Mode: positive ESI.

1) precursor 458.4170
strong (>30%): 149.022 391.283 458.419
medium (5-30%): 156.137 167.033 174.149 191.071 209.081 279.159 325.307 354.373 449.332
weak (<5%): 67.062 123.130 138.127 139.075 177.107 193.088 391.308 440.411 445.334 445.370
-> The ion is C27H56NO4+. A better scan would help confirm this. It comes off at 309 s.

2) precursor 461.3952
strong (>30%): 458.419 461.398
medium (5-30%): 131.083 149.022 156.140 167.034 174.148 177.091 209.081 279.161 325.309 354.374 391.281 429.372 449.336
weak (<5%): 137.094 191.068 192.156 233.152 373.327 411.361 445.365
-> Best ion formula, uncertain: C30H53O3+. A better scan would help confirm this. Much of the strong signal is not assigned to this ion. It comes off at 309 s.

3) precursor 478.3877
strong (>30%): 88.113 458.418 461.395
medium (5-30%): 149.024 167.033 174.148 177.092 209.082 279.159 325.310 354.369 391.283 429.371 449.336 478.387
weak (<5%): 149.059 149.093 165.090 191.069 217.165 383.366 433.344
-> The ion is C29H52NO4+. A better scan would help confirm this. It comes off at 309 s.

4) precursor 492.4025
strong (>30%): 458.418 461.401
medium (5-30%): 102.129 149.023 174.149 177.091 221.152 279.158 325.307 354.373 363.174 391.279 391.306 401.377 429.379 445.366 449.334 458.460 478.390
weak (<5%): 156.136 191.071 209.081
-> Best ion formula, uncertain: C30H54NO4+. A better scan would help confirm this. It comes off at 309 s.

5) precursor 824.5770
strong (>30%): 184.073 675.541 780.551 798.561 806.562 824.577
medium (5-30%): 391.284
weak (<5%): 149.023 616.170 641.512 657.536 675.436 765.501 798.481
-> Best ion formula, uncertain: C46H83NO9P+. Likely class: Glycerophospholipids. It comes off at 310 s.
Fragment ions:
824.577 = C46H83NO9P+ precursor
806.562 = C46H81NO8P+
798.561 = C44H81NO9P+
780.551 = C44H79NO8P+
391.284 = C24H39O4+
184.073 = C5H15NO4P+

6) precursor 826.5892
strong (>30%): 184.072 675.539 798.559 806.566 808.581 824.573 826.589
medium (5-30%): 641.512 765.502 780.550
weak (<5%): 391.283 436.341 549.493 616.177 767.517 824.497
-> Losses from the precursor: H2O to 808.581, C2H4 to 798.559, C2H6O to 780.550. No confident formula. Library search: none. It comes off at 310 s.

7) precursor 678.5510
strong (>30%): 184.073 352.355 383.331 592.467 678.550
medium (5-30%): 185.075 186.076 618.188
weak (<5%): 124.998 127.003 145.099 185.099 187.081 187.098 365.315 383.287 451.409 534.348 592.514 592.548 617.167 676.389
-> Formula candidates: C36H77N3O6P+ (score 0.11, explains 82%). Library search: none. It comes off at 314 s.

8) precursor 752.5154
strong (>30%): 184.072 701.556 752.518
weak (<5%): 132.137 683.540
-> Best ion formula, uncertain: C42H75NO8P+. A better scan would help confirm this. It comes off at 317 s.

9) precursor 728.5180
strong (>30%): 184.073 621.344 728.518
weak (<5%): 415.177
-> Best ion formula, uncertain: C40H75NO8P+. It comes off at 323 s.

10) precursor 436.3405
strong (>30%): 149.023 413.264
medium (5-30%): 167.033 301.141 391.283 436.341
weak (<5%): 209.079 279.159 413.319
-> The ion is C26H46NO4+. A better scan would help confirm this. Much of the strong signal is not assigned to this ion. It comes off at 324 s.

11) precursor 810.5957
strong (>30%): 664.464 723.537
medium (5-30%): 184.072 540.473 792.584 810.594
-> The ion is C46H85NO8P+. It comes off at 325 s.

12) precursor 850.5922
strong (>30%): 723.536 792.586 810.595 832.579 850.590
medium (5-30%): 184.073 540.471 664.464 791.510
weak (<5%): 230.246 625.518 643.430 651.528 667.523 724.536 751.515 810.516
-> Best ion formula, uncertain: C48H85NO9P+. A better scan would help confirm this. It comes off at 325 s.
Fragment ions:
850.590 = C48H85NO9P+ precursor
832.579 = C48H83NO8P+
792.586 = C46H83NO7P+
184.073 = C5H15NO4P+

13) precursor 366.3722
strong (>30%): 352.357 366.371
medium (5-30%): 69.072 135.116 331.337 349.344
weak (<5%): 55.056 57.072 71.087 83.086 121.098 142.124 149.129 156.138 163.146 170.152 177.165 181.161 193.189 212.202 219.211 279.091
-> Tentatively the lipid FA 24:1 amide (C24H47NO, [M+H]+). It comes off at 326 s.
Fragment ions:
366.371 = C24H48NO+ precursor
352.357 = C23H46NO+
349.344 = C24H45O+
331.337 = C24H43+
135.116 = C10H15+

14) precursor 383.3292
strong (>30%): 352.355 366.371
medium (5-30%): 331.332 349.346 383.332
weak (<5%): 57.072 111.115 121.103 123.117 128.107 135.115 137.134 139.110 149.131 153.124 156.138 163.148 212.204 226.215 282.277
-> Best ion formula, uncertain: C27H43O+. Possibly formed in the source. Much of the strong signal is not assigned to this ion. It comes off at 326 s.

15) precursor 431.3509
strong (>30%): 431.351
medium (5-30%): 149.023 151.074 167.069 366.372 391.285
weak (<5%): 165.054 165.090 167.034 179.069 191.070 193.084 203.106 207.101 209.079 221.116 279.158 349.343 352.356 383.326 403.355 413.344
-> Best ion formula, uncertain: C28H47O3+. It comes off at 327 s.
Fragment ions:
431.351 = C28H47O3+ precursor
403.355 = C27H47O2+
221.116 = C13H17O3+
207.101 = C12H15O3+
203.106 = C13H15O2+
193.084 = C11H13O3+
191.070 = C11H11O3+
179.069 = C10H11O3+
167.069 = C9H11O3+
165.090 = C10H13O2+
165.054 = C9H9O3+
151.074 = C9H11O2+
149.023 = C8H5O3+

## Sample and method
Organism or sample type: Homo sapiens
Material: plasma
Title: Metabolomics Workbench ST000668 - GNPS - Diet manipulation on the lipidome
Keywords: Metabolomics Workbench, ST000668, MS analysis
